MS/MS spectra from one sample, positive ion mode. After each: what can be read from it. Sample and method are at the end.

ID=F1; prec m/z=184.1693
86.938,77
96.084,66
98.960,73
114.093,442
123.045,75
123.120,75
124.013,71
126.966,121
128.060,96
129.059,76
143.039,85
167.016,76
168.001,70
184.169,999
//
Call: C11H22NO+; most likely C11H21NO as [M+H]+. No structure assigned. Retention time: 3.8 min.

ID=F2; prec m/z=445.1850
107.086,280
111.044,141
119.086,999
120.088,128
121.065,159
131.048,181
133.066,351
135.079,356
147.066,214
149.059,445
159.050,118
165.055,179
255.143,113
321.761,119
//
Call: Tentative composition C24H29O8+. Retention time: 3.7 min.
Peak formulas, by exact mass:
  165.055 = C9H9O3+
  149.059 = C9H9O2+
  135.079 = C9H11O+
  133.066 = C9H9O+
  131.048 = C9H7O+
  121.065 = C8H9O+
  119.086 = C9H11+
  111.044 = C6H7O2+
  107.086 = C8H11+

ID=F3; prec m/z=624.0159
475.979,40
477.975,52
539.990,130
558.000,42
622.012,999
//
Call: Likely inorganic or metal-containing ion. Retention time: 3.5 min.

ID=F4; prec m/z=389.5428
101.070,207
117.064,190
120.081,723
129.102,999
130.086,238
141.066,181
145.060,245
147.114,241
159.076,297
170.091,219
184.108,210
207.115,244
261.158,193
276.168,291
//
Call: By mass alone: 145.060 C5H9N2O3+, 120.081 C8H10N+, 117.064 C4H9N2O2+, 101.070 C4H9N2O+. Often a marker: 120.081 (phenylalanine immonium); isomers are possible. Formula: undetermined. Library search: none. Retention time: 2.3 min.

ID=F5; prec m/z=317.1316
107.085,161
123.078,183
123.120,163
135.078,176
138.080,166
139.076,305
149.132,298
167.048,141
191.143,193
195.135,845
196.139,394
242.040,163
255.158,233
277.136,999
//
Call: By mass alone: 149.132 C11H17+, 107.085 C8H11+. Formula: undetermined. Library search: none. Retention time: 3.9 min.

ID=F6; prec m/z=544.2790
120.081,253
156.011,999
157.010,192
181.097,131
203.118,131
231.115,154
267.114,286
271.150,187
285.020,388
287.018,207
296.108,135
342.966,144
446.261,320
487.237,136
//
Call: By mass alone: 120.081 C8H10N+. Often a marker: 120.081 (phenylalanine immonium); isomers are possible. Formula: undetermined. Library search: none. Retention time: 2.7 min.

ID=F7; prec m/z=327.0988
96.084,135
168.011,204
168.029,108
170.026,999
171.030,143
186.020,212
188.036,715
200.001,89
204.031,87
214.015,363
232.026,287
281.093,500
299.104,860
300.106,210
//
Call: Neutral losses: CO to 299.104, CH2O2 to 281.093. Tentative formulas, best first: C14H19N2O5S+ 0.28. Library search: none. Retention time: 0.9 min.

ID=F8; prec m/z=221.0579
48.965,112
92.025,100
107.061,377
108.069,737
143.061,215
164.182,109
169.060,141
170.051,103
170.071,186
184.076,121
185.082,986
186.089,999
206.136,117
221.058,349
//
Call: C10H10ClN4+; most likely C10H9ClN4 as [M+H]+. No structure assigned. Retention time: 0.6 min.
Peak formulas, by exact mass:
  221.058 = C10H10ClN4+ (precursor)
  185.082 = C10H9N4+ (loss of HCl)
  170.071 = C10H8N3+ (loss of H2ClN)
  143.061 = C9H7N2+ (loss of CH3ClN2)
  107.061 = C6H7N2+ (loss of C4H3ClN2)

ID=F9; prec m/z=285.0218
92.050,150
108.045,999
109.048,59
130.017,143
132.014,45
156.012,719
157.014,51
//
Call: [M+H]+ of C10H9ClN4O2S; best candidate, uncertain: Sulfachloropyridazine, Nc1ccc(S(=O)(=O)Nc2ccc(Cl)nn2)cc1. Class: Benzene and substituted derivatives. Retention time: 2.7 min.
Peak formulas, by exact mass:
  156.012 = C6H6NO2S+ (loss of C4H4ClN3)
  130.017 = C4H5ClN3+ (loss of C6H5NO2S)
  108.045 = C6H6NO+ (loss of C4H4ClN3OS)
  92.050 = C6H6N+ (loss of C4H4ClN3O2S)
Chance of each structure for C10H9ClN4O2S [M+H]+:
  0.52 Sulfachloropyridazine, Nc1ccc(S(=O)(=O)Nc2ccc(Cl)nn2)cc1
  0.06 Sulfaclozine, Nc1ccc(S(=O)(=O)Nc2cncc(Cl)n2)cc1
  0.42 other

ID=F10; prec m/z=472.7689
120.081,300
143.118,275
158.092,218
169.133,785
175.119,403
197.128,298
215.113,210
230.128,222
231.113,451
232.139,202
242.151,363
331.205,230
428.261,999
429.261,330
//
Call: By mass alone: 120.081 C8H10N+. Often a marker: 120.081 (phenylalanine immonium); isomers are possible. Formula: undetermined. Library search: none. Retention time: 2.7 min.

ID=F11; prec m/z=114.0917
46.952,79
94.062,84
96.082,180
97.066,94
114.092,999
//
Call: C6H12NO+; most likely C6H11NO as [M+H]+. No structure assigned. Retention time: 1.4 min.
Peak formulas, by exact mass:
  114.092 = C6H12NO+ (precursor)
  97.066 = C6H9O+ (loss of NH3)
  96.082 = C6H10N+ (loss of H2O)

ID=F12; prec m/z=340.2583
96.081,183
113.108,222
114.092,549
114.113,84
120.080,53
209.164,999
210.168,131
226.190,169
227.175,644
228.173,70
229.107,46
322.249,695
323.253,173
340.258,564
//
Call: [M+H]+ of C18H33N3O3; a weak lead is O=C1CCCCCNC(=O)CCCCCNC(=O)CCCCCN1 or something close to it. Retention time: 2.5 min.
Peak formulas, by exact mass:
  340.258 = C18H34N3O3+ (precursor)
  322.249 = C18H32N3O2+ (loss of H2O)
  228.173 = C16H22N+ (loss of C2H12N2O3)
  227.175 = C12H23N2O2+ (loss of C6H11NO)
  226.190 = C12H24N3O+ (loss of C6H10O2)
  209.164 = C12H21N2O+ (loss of C6H13NO2)
  120.080 = C8H10N+
  114.092 = C6H12NO+
  113.108 = C6H13N2+
  96.081 = C6H10N+
Chance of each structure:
  0.31 O=C1CCCCCNC(=O)CCCCCNC(=O)CCCCCN1 as [M+H]+
  0.04 6-[6-(6-aminohexanoylamino)hexanoylamino]hexanoic acid, NCCCCCC(=O)NCCCCCC(=O)NCCCCCC(=O)O as [M+H-H2O]+
  0.65 other

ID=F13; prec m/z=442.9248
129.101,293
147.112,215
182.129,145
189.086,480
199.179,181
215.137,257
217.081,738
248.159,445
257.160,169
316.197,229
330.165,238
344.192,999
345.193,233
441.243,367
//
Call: By mass alone: 147.112 C6H15N2O2+. Formula: undetermined. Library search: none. Retention time: 2.5 min.

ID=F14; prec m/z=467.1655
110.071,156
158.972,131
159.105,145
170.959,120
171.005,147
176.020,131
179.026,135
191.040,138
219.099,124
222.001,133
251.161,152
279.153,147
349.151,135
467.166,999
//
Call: Tentative composition C24H28NaO8+. Another ion of the same compound would help confirm this. Some main peaks are unassigned, so the spectrum may be mixed. Retention time: 3.7 min.

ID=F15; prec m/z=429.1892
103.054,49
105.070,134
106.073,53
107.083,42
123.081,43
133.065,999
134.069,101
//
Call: Tentative composition C24H29O7+. Retention time: 3.8 min.
Peak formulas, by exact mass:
  133.065 = C9H9O+
  123.081 = C8H11O+
  105.070 = C8H9+
  103.054 = C8H7+

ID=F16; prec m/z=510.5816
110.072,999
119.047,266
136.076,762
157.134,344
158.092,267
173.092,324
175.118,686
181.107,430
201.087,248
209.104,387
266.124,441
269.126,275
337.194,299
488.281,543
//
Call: By mass alone: 157.134 C8H17N2O+, 136.076 C8H10NO+. Often a marker: 136.076 (tyrosine immonium); isomers are possible. Formula: undetermined. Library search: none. Retention time: 2.4 min.

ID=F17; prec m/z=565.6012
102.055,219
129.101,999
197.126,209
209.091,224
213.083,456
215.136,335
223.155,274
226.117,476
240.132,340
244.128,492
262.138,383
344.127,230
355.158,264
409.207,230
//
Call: By mass alone: 102.055 C4H8NO2+. Formula: undetermined. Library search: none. Retention time: 2.6 min.

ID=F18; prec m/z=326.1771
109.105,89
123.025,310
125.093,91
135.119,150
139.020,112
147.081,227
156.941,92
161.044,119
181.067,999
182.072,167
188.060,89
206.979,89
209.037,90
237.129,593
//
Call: Tentative composition C17H28NO3S+. Retention time: 3.9 min.
Peak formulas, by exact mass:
  237.129 = C14H21OS+ (loss of C3H7NO2)
  181.067 = C10H13OS+ (loss of C7H15NO2)
  147.081 = C10H11O+ (loss of C7H17NO2S)
  139.020 = C7H7OS+ (loss of C10H21NO2)
  123.025 = C7H7S+

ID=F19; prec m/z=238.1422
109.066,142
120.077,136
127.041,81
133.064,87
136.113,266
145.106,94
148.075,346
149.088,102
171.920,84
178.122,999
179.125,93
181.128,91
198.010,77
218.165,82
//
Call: Tentative composition C13H20NO3+. This scan alone may not settle the call. Retention time: 3.8 min.
Peak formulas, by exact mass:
  178.122 = C11H16NO+ (loss of C2H4O2)
  148.075 = C9H10NO+ (loss of C4H10O2)
  133.064 = C9H9O+ (loss of C4H11NO2)

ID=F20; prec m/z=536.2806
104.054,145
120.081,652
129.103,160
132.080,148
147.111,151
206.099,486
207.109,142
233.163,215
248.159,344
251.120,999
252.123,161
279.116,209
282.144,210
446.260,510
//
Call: By mass alone: 147.111 C6H15N2O2+, 129.103 C6H13N2O+, 120.081 C8H10N+. Often a marker: 120.081 (phenylalanine immonium); isomers are possible. Formula: undetermined. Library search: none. Retention time: 2.8 min.

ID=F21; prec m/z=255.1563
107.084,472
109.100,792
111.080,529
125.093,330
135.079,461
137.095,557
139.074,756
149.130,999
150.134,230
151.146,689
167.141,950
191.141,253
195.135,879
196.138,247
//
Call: Tentative composition C14H23O4+. This scan alone may not settle the call. Some main peaks are unassigned, so the spectrum may be mixed. Retention time: 4.0 min.

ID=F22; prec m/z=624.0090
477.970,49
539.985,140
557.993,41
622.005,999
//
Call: Likely inorganic or metal-containing ion. Retention time: 3.5 min.

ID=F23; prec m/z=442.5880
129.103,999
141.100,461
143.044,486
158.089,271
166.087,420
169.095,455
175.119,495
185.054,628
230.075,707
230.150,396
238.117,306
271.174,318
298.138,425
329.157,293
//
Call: Formula: undetermined. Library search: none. Retention time: 2.4 min.

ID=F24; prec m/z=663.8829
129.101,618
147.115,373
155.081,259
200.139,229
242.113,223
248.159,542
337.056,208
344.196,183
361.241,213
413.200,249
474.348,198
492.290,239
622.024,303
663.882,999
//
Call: Formula: undetermined. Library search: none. Retention time: 2.5 min.

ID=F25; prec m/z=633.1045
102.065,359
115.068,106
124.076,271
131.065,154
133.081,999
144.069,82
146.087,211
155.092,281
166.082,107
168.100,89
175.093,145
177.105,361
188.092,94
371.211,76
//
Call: By mass alone: 124.076 C7H10NO+, 102.065 C3H8N3O+. Formula: undetermined. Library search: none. Retention time: 3.2 min.

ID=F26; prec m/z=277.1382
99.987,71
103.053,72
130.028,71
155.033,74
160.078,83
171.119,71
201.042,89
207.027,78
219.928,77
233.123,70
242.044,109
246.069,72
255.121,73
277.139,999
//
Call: Composition C14H22NaO4+; not identified further. Another ion of the same compound would help confirm this. Retention time: 4.0 min.

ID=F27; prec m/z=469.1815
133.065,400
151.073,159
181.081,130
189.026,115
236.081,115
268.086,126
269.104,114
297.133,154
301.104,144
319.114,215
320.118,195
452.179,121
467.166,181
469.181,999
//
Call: Tentative composition C24H30NaO8+. This scan alone may not settle the call. Retention time: 3.8 min.

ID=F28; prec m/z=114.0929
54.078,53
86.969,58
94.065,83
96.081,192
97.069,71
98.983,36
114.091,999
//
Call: Neutral losses: H2O to 96.081. By mass alone: 96.081 C6H10N+. Formula: undetermined. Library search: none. Retention time: 0.9 min.

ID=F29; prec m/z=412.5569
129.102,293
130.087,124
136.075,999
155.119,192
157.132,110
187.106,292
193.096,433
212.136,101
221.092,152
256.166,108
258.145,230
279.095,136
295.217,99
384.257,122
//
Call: By mass alone: 155.119 C8H15N2O+. Formula: undetermined. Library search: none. Retention time: 2.4 min.

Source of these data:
Organism: Homo sapiens
Acquired on: maXis
Preparation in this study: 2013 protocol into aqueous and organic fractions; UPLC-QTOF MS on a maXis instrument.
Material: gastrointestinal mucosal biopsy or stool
Method: organic extract, maXis
Title: Human dataset
MassIVE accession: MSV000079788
